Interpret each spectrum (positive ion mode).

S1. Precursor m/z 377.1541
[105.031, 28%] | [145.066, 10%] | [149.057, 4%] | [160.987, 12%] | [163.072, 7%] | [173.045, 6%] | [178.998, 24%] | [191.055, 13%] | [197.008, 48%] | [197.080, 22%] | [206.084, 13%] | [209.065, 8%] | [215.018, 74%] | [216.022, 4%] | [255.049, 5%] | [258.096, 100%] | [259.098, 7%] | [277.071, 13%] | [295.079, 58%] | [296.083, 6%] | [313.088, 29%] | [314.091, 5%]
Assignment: Formula candidates: C15H25N2O9+ 0.17. tR 278 s.

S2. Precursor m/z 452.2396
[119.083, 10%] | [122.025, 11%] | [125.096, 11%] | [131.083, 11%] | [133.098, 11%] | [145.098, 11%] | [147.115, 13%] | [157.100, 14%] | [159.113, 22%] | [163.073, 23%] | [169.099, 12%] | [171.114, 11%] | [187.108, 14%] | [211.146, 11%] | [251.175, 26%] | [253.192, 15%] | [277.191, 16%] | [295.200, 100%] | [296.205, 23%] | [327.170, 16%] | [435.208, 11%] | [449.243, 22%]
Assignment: Formula candidates: C22H34N3O7+ 0.27. tR 270 s.

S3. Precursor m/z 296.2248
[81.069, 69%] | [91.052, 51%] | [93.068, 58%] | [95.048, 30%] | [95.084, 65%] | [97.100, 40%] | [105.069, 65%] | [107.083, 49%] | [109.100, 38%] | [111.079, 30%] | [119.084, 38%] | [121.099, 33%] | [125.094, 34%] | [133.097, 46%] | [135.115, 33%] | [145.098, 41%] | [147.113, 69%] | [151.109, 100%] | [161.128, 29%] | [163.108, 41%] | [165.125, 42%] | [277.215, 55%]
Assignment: Best ion formula, uncertain: C17H30NO3+. Much of the strong signal is not assigned to this ion. tR 282 s.

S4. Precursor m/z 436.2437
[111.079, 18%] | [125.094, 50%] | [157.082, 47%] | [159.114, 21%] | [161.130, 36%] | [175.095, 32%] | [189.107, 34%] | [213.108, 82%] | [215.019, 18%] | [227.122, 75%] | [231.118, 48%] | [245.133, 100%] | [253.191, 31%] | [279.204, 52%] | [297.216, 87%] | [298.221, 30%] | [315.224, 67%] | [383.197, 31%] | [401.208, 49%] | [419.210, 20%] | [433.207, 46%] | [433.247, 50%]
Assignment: Mass differences fit H2O + NH3 to 401.208. tR 276 s.

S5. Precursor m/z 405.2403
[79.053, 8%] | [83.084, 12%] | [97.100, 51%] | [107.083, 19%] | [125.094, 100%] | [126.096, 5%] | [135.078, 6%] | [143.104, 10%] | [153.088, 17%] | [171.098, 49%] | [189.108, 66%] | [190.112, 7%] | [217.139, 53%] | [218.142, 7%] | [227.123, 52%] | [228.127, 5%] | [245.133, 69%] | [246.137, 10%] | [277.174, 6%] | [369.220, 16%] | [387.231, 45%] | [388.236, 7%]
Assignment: Mass differences fit H2O to 387.231, 2 H2O to 369.220. Fragments with one fitting formula: 97.100 C7H13+, 83.084 C6H11+. tR 282 s.

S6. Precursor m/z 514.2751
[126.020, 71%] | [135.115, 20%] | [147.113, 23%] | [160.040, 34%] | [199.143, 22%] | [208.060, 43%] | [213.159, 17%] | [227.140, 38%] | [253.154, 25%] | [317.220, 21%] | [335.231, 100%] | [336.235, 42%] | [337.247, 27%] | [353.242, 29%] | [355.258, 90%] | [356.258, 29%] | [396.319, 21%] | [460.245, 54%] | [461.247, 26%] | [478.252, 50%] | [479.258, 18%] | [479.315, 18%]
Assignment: Mass differences fit 2 H2O to 478.252, 3 H2O to 460.245. tR 261 s.

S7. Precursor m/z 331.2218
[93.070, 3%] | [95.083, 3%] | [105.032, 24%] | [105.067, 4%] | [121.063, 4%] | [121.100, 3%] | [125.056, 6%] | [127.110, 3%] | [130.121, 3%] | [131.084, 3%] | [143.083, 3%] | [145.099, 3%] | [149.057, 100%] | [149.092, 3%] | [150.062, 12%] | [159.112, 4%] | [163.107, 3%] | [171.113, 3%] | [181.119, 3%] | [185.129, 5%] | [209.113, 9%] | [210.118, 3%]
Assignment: Best ion formula, uncertain: C21H29O3+. What was isolated is the M+2 isotope of that ion. tR 264 s.

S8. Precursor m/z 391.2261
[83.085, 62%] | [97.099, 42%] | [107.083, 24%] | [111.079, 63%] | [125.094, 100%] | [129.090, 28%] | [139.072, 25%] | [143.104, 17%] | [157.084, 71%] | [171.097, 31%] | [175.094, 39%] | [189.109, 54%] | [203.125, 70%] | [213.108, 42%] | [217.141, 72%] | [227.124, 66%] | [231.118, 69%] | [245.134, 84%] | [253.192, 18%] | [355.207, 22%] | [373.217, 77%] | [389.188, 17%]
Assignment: Best ion formula, uncertain: C20H33F2O5+. This scan alone may not settle the call. Confidence 0.85. tR 266 s.
Fragment ions: 373.217 C20H31F2O4+ (H2O lost); 355.207 C20H29F2O3+ (2 H2O lost); 245.134 C13H19F2O2+ (C7H14O3 lost); 231.118 C12H17F2O2+ (C8H16O3 lost); 227.124 C13H17F2O+ (C7H16O4 lost); 171.097 C10H13F2+; 157.084 C9H11F2+; 129.090 C7H13O2+; 111.079 C7H11O+; 83.085 C6H11+

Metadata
Species: Homo sapiens
Mass spectrometer: maXis
Study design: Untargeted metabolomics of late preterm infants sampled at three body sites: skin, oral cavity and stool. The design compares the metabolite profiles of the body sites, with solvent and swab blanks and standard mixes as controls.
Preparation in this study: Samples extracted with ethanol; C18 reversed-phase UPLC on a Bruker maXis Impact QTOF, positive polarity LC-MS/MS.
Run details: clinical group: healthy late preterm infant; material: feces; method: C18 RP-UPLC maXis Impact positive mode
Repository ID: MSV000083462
